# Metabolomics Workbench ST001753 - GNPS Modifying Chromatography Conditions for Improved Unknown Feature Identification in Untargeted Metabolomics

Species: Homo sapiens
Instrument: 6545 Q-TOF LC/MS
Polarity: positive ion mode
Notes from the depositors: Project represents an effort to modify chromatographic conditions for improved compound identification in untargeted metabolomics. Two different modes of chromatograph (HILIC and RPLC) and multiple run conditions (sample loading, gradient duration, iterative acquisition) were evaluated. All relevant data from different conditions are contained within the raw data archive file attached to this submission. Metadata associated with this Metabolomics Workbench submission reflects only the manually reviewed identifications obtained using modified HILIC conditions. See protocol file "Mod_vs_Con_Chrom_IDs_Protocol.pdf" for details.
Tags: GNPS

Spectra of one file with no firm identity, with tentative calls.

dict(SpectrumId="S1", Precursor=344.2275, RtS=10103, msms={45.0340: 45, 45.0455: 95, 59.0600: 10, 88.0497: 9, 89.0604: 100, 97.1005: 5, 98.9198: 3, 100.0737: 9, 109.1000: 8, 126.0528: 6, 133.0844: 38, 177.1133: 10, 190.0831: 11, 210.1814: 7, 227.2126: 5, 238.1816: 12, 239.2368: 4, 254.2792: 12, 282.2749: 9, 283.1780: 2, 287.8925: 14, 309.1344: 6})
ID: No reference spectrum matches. Formula: undetermined. By mass alone: 89.0604 C4H9O2+, 59.0600 C2H7N2+, 45.0340 C2H5O+.

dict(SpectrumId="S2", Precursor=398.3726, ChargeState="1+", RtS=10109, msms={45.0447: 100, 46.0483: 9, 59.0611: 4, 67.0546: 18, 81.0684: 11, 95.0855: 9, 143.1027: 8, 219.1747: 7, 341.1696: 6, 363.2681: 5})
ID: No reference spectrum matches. Ranked ion formulas (unconfirmed): C23H48N3O2+ (score 0.35, explains 54%). By mass alone: 95.0855 C7H11+, 67.0546 C5H7+.

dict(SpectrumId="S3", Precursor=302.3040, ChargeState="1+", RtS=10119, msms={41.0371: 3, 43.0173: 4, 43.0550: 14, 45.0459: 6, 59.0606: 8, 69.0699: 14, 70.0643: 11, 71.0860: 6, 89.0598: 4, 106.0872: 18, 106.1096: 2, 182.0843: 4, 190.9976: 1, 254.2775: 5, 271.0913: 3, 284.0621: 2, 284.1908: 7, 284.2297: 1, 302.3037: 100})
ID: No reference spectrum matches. Formula: undetermined. By mass alone: 89.0598 C4H9O2+, 71.0860 C5H11+, 70.0643 C4H8N+, 69.0699 C5H9+, 59.0606 C2H7N2+, 43.0550 C3H7+, 43.0173 C2H3O+.

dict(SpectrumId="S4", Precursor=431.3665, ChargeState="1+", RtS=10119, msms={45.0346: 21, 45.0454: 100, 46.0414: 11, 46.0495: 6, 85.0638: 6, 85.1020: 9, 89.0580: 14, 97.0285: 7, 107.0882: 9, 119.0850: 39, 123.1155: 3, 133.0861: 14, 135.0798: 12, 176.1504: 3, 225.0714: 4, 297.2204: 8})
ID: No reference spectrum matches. Formula: undetermined. By mass alone: 133.0861 C6H13O3+, 119.0850 C9H11+, 97.0285 C5H5O2+, 85.1020 C6H13+.

dict(SpectrumId="S5", Precursor=300.2014, ChargeState="1+", RtS=10124, msms={45.0341: (100, "C2H5O+"), 61.0286: 4, 85.0632: 8, 89.0604: (84, "C4H9O2+ (piece *CCOCCO)"), 97.0267: 6, 114.0915: 3, 115.0568: 3, 133.0850: (19, "C6H13O3+ (piece *CCOCCOCCO)"), 135.1164: (6, "C10H15+"), 192.1737: 3, 210.1860: 24, 220.1652: 3, 238.1755: 3, 255.2145: 4, 272.2854: 4, 286.9621: 9})
ID: [M+NH4]+ of C12H26O7, probably Hexaethylene glycol, OCCOCCOCCOCCOCCOCCO. Confidence 0.88.
Ranked candidates for C12H26O7 [M+NH4]+: Hexaethylene glycol, OCCOCCOCCOCCOCCOCCO: 88% | other: 12%

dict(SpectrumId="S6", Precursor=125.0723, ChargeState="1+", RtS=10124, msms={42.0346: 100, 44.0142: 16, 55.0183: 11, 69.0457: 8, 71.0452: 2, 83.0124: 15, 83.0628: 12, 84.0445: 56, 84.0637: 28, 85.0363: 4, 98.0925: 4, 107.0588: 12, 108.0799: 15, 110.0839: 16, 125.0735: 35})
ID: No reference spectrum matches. Formula: undetermined. Mass differences fit C2H2O to 83.0628. By mass alone: 84.0445 C4H6NO+, 55.0183 C3H3O+, 42.0346 C2H4N+.

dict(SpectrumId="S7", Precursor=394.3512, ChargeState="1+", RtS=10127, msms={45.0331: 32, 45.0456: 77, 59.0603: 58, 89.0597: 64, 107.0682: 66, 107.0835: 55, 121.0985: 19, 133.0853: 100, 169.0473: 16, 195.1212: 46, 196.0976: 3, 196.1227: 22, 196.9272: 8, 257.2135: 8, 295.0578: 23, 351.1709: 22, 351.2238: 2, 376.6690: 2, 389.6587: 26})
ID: Best ion formula, uncertain: C21H48NO5+. The call may need more than this one scan. Some main peaks are unassigned, so the spectrum may be mixed.

dict(SpectrumId="S8", Precursor=134.1171, ChargeState="1+", RtS=10134, msms={44.0499: (5, "C2H6N+"), 46.0367: 8, 64.9270: 18, 67.0557: 14, 74.0598: 4, 77.0396: 5, 86.0968: (100, "C5H12N+"), 90.0931: 3, 106.0667: 5, 116.1081: 10, 134.1165: (11, "C6H16NO2+ (precursor)")})
ID: Best ion formula, uncertain: C6H16NO2+. The call may need more than this one scan. Confidence 0.84.
